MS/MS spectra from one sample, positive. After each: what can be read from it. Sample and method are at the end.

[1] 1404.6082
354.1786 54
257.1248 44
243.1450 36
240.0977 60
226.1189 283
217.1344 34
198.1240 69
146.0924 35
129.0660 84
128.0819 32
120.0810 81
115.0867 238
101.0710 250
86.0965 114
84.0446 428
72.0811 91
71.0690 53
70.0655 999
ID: By mass alone: 120.0810 C8H10N+, 115.0867 C5H11N2O+, 101.0710 C4H9N2O+, 86.0965 C5H12N+, 84.0446 C4H6NO+, 72.0811 C4H10N+, 70.0655 C4H8N+. Commonly read as 84.0446 (glutamate or glutamine fragment), 70.0655 (proline immonium), though other structures fit. No formula scored well. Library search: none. Retention time: 4.2 min.

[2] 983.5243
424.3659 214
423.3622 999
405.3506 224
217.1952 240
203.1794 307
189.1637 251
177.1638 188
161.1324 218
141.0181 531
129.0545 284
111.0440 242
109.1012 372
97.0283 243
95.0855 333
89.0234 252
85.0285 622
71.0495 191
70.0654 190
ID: By mass alone: 161.1324 C12H17+, 109.1012 C8H13+, 95.0855 C7H11+, 89.0234 C3H5O3+, 85.0285 C4H5O2+, 71.0495 C4H7O+, 70.0654 C4H8N+. Commonly read as 70.0654 (proline immonium), though other structures fit. No formula scored well. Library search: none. Retention time: 4.5 min.

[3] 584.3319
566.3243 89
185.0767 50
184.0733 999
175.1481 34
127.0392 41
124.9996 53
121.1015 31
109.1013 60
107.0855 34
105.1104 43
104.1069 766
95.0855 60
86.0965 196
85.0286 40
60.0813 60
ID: Tentatively the lipid LPC 22:6;O (C30H50NO8P, [M+H]+). Retention time: 4.6 min.

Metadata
Organism: Mus musculus
MS platform: Q Exactive
Study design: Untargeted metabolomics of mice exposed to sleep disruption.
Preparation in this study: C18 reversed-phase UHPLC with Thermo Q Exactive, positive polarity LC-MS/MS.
Treatment: sleep disruption (group not specified)
Strain: C57BL/6N
Method: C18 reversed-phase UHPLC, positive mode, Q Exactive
Title: ONR MouseStudy
Accession: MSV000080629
